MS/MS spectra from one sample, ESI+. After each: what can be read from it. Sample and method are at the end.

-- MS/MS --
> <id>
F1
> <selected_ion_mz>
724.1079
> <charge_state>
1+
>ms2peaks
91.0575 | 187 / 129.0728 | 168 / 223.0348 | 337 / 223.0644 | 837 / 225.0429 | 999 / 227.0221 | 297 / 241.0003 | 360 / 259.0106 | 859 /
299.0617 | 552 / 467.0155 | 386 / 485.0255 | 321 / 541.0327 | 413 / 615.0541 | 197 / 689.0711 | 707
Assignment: Losses from the precursor: H2O + NH3 to 689.0711. RT = 680 s

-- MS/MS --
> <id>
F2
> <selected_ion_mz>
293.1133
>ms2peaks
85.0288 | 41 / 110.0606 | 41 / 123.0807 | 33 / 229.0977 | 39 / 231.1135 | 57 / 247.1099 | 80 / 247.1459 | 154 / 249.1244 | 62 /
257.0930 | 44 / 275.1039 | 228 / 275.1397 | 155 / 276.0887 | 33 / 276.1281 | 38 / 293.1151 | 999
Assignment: Losses from the precursor: H2O to 275.1039, 2 H2O to 257.0930, CO2 to 249.1244, CH2O2 + H2O to 229.0977. Small ions: 123.0807 C8H11O+, 85.0288 C4H5O2+. RT = 102 s

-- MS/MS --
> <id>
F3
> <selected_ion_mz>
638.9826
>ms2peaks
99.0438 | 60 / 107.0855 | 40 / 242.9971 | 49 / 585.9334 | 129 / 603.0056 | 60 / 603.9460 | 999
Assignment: Losses from the precursor: H2O + NH3 to 603.9460. Small ions: 99.0438 C5H7O2+. RT = 596 s

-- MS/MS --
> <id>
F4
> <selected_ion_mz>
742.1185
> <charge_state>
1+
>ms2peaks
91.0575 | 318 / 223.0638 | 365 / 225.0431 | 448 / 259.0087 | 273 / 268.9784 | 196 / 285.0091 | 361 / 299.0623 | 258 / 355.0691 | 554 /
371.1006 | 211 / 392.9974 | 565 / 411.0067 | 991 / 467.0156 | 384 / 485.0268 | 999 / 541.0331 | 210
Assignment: Not annotated. RT = 679 s

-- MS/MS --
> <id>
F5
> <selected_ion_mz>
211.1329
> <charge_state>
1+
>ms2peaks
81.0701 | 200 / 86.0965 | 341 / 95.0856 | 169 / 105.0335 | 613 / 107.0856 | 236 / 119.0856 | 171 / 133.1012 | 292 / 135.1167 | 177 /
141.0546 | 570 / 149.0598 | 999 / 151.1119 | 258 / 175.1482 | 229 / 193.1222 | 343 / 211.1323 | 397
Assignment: Losses from the precursor: H2O to 193.1222, C2H4O2 to 151.1119. Small ions: 151.1119 C10H15O+, 141.0546 C7H9O3+, 135.1167 C10H15+, 133.1012 C10H13+, 119.0856 C9H11+, 107.0856 C8H11+, 95.0856 C7H11+, 86.0965 C5H12N+, 81.0701 C6H9+. RT = 469 s

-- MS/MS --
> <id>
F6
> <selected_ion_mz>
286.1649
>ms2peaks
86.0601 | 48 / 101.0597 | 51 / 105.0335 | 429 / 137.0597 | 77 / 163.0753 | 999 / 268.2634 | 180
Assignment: Likely formula C14H20O5 ([M+NH4]+, ion C14H24NO5+). Much of the strong signal is not assigned to this ion. RT = 548 s

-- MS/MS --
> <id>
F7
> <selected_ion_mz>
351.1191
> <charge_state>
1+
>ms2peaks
99.0441 | 52 <C5H7O2+> / 243.1139 | 74 / 261.1233 | 70 <C14H17N2O3+ (loss of C2H2O4)> / 287.1009 | 106 <C12H17NO7+•> / 289.1194 | 70 / 305.1132 | 192 <C15H17N2O5+ (loss of CH2O2)> / 305.1461 | 56 / 315.0958 | 78 /
315.1331 | 75 / 333.1082 | 381 <C16H17N2O6+ (loss of H2O)> / 333.1453 | 217 / 334.0971 | 81 / 334.1386 | 116 / 351.1189 | 999 <precursor>
Assignment: Tentative composition C16H19N2O7+. Another ion of the same compound would help confirm this. (p = 0.71). RT = 68 s

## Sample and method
Source given for the study: environmental samples
Instrument: Q Exactive
Study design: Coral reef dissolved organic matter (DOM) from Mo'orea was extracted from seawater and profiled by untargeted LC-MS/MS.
Material: seawater DOM (PPL extract)
Method: Q Exactive LC-MS/MS, PPL extract
Setting: coral reef, Mo'orea
Data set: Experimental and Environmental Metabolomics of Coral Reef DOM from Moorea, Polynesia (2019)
